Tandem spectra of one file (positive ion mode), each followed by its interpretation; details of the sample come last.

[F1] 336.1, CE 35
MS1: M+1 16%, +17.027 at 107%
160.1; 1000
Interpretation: Tentative composition C16H18NO7+. The call may need more than this one scan. Observed at 23.4 min.

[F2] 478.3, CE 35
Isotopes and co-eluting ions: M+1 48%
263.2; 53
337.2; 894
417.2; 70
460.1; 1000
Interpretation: Tentative composition C23H45NO7P+. The call may need more than this one scan. Observed at 39.5 min.

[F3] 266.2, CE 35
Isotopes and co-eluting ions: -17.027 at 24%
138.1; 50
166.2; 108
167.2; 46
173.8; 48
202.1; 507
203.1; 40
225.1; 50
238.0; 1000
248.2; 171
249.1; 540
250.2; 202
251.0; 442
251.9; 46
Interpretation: Tentative composition C13H32NO4+. The call may need more than this one scan. Observed at 22.7 min.

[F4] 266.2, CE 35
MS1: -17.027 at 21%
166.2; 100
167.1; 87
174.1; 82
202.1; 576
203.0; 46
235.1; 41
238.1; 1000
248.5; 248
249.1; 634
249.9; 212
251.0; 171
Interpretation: Tentative composition C13H32NO4+. The call may need more than this one scan. Observed at 29.3 min.

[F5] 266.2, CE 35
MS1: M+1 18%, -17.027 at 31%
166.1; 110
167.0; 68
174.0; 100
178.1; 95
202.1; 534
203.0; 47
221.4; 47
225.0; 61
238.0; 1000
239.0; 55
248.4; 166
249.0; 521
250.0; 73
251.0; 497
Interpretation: Tentative composition C13H32NO4+. The call may need more than this one scan. Observed at 21.3 min.

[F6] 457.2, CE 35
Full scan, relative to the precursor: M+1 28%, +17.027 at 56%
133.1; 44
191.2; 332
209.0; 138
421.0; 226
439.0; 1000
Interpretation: Tentative composition C22H33O10+. The call may need more than this one scan. Observed at 24.3 min.

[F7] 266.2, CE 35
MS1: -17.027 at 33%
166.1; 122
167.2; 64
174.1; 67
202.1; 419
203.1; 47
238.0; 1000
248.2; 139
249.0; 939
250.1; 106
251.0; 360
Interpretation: Tentative composition C13H32NO4+. The call may need more than this one scan. Observed at 23.5 min.

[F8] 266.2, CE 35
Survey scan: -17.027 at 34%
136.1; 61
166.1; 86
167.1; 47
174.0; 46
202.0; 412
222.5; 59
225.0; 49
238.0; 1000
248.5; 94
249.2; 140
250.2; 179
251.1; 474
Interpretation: Tentative composition C13H32NO4+. The call may need more than this one scan. Observed at 21.9 min.

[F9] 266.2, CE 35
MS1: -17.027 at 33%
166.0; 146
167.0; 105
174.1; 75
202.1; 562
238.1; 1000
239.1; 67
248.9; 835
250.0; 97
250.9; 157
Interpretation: Tentative composition C13H32NO4+. The call may need more than this one scan. Observed at 26.0 min.

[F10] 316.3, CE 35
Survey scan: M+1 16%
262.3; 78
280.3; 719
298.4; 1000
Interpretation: Tentative composition C18H38NO3+. The call may need more than this one scan. Observed at 33.5 min.

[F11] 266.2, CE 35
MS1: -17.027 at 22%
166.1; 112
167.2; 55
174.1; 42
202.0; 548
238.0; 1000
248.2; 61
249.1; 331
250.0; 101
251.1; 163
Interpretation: Tentative composition C13H32NO4+. The call may need more than this one scan. Observed at 28.4 min.

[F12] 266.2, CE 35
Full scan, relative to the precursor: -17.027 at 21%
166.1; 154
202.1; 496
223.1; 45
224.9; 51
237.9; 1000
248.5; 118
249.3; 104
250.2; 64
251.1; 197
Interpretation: Tentative composition C13H32NO4+. The call may need more than this one scan. Observed at 25.4 min.

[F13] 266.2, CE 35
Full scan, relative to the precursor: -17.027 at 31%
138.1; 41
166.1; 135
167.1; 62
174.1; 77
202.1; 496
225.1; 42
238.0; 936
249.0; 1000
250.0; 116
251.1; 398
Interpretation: Tentative composition C13H32NO4+. The call may need more than this one scan. Observed at 24.6 min.
